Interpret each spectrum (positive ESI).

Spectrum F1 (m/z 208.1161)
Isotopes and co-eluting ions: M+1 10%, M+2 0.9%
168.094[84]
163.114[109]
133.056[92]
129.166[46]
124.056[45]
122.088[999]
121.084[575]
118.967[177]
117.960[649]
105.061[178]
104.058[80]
Ion formula C11H15N2O2+; adduct and structure open. What was isolated is the M+1 isotope of that ion. Retention 327 s. Collision energy 35.

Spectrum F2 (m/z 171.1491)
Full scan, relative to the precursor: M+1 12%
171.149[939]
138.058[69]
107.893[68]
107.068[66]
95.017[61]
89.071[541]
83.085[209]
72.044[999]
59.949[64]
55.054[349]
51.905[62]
Likely formula C9H18N2O ([M+H]+, ion C9H19N2O+). (p = 0.87). Retention 324 s. Collision energy 35.
Ranked candidates for C9H18N2O [M+H]+: 3-Cyclohexyl-1,1-dimethylurea, CN(C)C(=O)NC1CCCCC1 (14%); not listed (86%)
Peak formulas, by exact mass: 171.149 = precursor; 89.071 = C3H9N2O+; 83.085 = C6H11+; 72.044 = C3H6NO+; 55.054 = C4H7+

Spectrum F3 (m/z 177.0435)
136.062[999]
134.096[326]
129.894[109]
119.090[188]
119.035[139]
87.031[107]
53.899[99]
Formula: undetermined. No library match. Retention 327 s. Collision energy 35.

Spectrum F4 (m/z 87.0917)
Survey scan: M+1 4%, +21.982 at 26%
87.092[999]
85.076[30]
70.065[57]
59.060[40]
Tentatively Piperazine, C1CNCCN1 or a related isomer (C4H10N2, [M+H]+). (p = 0.53). Retention 326 s. Collision energy 35.
Ranked candidates for C4H10N2 [M+H]+: Piperazine, C1CNCCN1 (48%); not listed (52%)
Peak formulas, by exact mass: 87.092 = precursor; 70.065 = C4H8N+; 59.060 = C2H7N2+

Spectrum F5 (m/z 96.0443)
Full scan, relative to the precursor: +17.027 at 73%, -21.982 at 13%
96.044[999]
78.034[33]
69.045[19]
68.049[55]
Likely formula C5H5NO ([M+H]+, ion C5H6NO+). A better scan would help confirm this. (p = 0.91). Retention 330 s. Collision energy 35.
Ranked candidates for C5H5NO [M+H]+: 3-hydroxypyridine, Oc1cccnc1 (28%); 2-Pyridone, O=c1cccc[nH]1 (10%); 4-Pyridinol, O=c1cc[nH]cc1 (9%); not listed (53%)
Peak formulas, by exact mass: 96.044 = precursor; 78.034 = C5H4N+; 68.049 = C4H6N+

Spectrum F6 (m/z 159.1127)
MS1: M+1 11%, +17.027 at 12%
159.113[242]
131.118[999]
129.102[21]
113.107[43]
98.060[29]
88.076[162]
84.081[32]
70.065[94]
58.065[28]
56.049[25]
Likely 4-(2-hydroxyethyl)piperazine-1-carbaldehyde, O=CN1CCN(CCO)CC1 (C7H14N2O2, [M+H]+). (p = 0.74). Retention 328 s. Collision energy 35.
Ranked candidates for C7H14N2O2 [M+H]+: 4-(2-hydroxyethyl)piperazine-1-carbaldehyde, O=CN1CCN(CCO)CC1 (74%); 1-(2-hydroxyethyl)-3-methylpiperazin-2-one, CC1NCCN(CCO)C1=O (3%); not listed (23%)
Peak formulas, by exact mass: 159.113 = precursor; 131.118 = C6H15N2O+; 113.107 = C6H13N2+; 88.076 = C4H10NO+; 70.065 = C4H8N+

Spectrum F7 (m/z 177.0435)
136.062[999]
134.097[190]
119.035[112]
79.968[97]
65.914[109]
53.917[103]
Formula: undetermined. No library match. Retention 332 s. Collision energy 35.

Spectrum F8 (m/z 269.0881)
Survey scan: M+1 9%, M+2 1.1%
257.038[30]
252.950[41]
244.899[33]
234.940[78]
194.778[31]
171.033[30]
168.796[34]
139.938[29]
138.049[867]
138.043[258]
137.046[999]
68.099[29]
Likely Inosine, O=c1nc[nH]c2c1ncn2C1OC(CO)C(O)C1O (C10H12N4O5, [M+H]+). A better scan would help confirm this. (p = 0.85). Retention 328 s. Collision energy 35.
Ranked candidates for C10H12N4O5 [M+H]+: Inosine, O=c1nc[nH]c2c1ncn2C1OC(CO)C(O)C1O (85%); not listed (15%)
Peak formulas, by exact mass: 138.043 = C6H6N2O2+•; 137.046 = C5H5N4O+ (piece *n1cnc2c(=O)nc[nH]c21)

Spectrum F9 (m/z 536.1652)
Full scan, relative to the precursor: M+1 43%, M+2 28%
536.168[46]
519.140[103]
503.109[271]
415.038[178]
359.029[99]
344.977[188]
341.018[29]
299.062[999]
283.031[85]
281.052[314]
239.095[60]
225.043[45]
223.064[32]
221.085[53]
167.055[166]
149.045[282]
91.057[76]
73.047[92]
Neutral losses: NH3 to 519.140. Fragments with one fitting formula: 149.045 C5H9O5+. Formula: undetermined. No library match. Retention 332 s. Collision energy 35.

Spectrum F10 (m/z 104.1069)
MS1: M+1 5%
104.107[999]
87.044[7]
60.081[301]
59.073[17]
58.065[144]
Likely Choline, C[N+](C)(C)CCO (C5H14NO, [M]+). Class: Organonitrogen compounds. (p = 0.72). Retention 324 s. Collision energy 35.
Ranked candidates for C5H14NO [M]+: Choline, C[N+](C)(C)CCO (72%); not listed (28%)
Peak formulas, by exact mass: 104.107 = precursor; 60.081 = C3H10N+ protonated trimethylamine; 58.065 = C3H8N+ dimethyliminium

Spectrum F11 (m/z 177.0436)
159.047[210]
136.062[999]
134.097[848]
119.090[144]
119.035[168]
Formula: undetermined. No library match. Retention 322 s. Collision energy 35.

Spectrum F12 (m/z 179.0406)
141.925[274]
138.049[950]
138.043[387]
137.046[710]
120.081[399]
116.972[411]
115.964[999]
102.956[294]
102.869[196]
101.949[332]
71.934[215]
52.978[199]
Formula: undetermined. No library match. Retention 327 s. Collision energy 35.

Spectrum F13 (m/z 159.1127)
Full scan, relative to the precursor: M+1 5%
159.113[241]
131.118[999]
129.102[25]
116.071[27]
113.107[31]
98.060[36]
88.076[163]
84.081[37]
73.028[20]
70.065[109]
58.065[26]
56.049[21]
Likely 4-(2-hydroxyethyl)piperazine-1-carbaldehyde, O=CN1CCN(CCO)CC1 (C7H14N2O2, [M+H]+). (p = 0.74). Retention 332 s. Collision energy 35.
Ranked candidates for C7H14N2O2 [M+H]+: 4-(2-hydroxyethyl)piperazine-1-carbaldehyde, O=CN1CCN(CCO)CC1 (74%); 1-(2-hydroxyethyl)-3-methylpiperazin-2-one, CC1NCCN(CCO)C1=O (3%); not listed (23%)
Peak formulas, by exact mass: 159.113 = precursor; 131.118 = C6H15N2O+; 88.076 = C4H10NO+; 70.065 = C4H8N+

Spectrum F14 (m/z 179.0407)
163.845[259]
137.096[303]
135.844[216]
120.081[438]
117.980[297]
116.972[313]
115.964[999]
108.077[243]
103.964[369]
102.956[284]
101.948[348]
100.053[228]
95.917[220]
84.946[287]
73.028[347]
Fragments with one fitting formula: 73.028 C3H5O2+. Formula: undetermined. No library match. Retention 322 s. Collision energy 35.

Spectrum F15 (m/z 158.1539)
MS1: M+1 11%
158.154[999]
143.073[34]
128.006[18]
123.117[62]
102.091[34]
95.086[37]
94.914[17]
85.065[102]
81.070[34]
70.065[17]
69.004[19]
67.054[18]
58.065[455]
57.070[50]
Tentatively 2,2,6,6-Tetramethyl-4-piperidinol, CC1(C)CC(O)CC(C)(C)N1 or a related isomer (C9H19NO, [M+H]+). (p = 0.52). Retention 327 s. Collision energy 35.
Ranked candidates for C9H19NO [M+H]+: 2,2,6,6-Tetramethyl-4-piperidinol, CC1(C)CC(O)CC(C)(C)N1 (44%); not listed (56%)
Peak formulas, by exact mass: 158.154 = precursor; 123.117 = C9H15+; 102.091 = C5H12NO+; 95.086 = C7H11+; 85.065 = C5H9O+; 81.070 = C6H9+; 58.065 = C3H8N+; 57.070 = C4H9+

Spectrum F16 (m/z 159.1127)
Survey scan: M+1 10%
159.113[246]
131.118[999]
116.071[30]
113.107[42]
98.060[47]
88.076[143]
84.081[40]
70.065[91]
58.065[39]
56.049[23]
Likely 4-(2-hydroxyethyl)piperazine-1-carbaldehyde, O=CN1CCN(CCO)CC1 (C7H14N2O2, [M+H]+). Class: Diazinanes. (p = 0.74). Retention 323 s. Collision energy 35.
Ranked candidates for C7H14N2O2 [M+H]+: 4-(2-hydroxyethyl)piperazine-1-carbaldehyde, O=CN1CCN(CCO)CC1 (74%); 1-(2-hydroxyethyl)-3-methylpiperazin-2-one, CC1NCCN(CCO)C1=O (3%); not listed (23%)
Peak formulas, by exact mass: 159.113 = precursor; 131.118 = C6H15N2O+; 113.107 = C6H13N2+; 98.060 = C5H8NO+; 88.076 = C4H10NO+; 70.065 = C4H8N+

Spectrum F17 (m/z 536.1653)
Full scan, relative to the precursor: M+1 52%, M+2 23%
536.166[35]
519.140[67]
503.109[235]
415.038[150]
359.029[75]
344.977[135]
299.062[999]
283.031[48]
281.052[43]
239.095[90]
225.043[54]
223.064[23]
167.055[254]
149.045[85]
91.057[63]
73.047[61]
Likely siloxane background ion. (p = 0.95). Retention 327 s. Collision energy 35.

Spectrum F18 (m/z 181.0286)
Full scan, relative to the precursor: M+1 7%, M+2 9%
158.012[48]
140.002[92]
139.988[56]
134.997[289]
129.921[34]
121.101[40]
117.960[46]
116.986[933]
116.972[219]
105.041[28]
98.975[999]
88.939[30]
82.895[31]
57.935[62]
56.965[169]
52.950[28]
Likely inorganic or metal-containing ion. (p = 0.80). Retention 328 s. Collision energy 35.

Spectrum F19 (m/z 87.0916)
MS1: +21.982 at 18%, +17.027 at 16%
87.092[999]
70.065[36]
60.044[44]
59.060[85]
Likely formula C4H10N2 ([M+H]+, ion C4H11N2+). (p = 0.88). Retention 331 s. Collision energy 35.
Ranked candidates for C4H10N2 [M+H]+: Piperazine, C1CNCCN1 (23%); 2-methylazetidin-2-amine, CC1(N)CCN1 (5%); pyrrolidin-3-amine, NC1CCNC1 (4%); not listed (68%)
Peak formulas, by exact mass: 87.092 = precursor; 70.065 = C4H8N+; 59.060 = C2H7N2+

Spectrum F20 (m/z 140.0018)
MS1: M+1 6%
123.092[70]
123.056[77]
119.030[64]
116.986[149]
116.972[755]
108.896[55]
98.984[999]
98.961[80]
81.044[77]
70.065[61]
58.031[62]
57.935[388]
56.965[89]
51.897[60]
Likely inorganic or metal-containing ion. (p = 0.80). Retention 323 s. Collision energy 35.

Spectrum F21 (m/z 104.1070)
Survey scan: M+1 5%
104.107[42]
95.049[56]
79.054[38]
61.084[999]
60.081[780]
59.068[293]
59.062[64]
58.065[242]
Best structure, with high confidence: Choline, C[N+](C)(C)CCO (C5H14NO, [M]+). Much of the strong signal is not assigned to this ion. Retention 328 s. Collision energy 35.

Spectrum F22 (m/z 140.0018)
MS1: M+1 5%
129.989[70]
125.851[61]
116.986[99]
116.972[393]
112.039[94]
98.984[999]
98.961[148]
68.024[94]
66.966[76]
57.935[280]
Likely inorganic or metal-containing ion. (p = 0.80). Retention 329 s. Collision energy 35.

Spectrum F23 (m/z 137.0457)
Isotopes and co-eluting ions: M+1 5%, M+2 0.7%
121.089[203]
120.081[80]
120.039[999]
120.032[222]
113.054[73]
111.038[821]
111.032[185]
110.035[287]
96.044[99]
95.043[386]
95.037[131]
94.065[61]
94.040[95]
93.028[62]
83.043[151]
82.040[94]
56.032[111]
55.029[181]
Likely formula C5H4N4O ([M+H]+, ion C5H5N4O+). Much of the strong signal is not assigned to this ion. Retention 326 s. Collision energy 35.

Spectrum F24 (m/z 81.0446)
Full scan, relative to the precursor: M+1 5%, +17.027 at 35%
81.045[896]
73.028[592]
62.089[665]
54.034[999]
Likely formula C4H4N2 ([M+H]+, ion C4H5N2+). Retention 330 s. Collision energy 35.

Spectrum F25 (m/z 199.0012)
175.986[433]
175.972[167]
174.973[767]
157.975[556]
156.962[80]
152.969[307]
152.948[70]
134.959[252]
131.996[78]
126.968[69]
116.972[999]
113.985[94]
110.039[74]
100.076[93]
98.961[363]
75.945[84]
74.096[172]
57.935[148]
Likely inorganic or metal-containing ion. (p = 0.80). Retention 327 s. Collision energy 35.

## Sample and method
Sample origin: Homo sapiens
Instrument: Thermo Orbitrap Fusion Lumos Tribrid
Clinical group: leukemia
Method: HILIC positive mode
Material: pre-infusion CD19 CAR-T cells
This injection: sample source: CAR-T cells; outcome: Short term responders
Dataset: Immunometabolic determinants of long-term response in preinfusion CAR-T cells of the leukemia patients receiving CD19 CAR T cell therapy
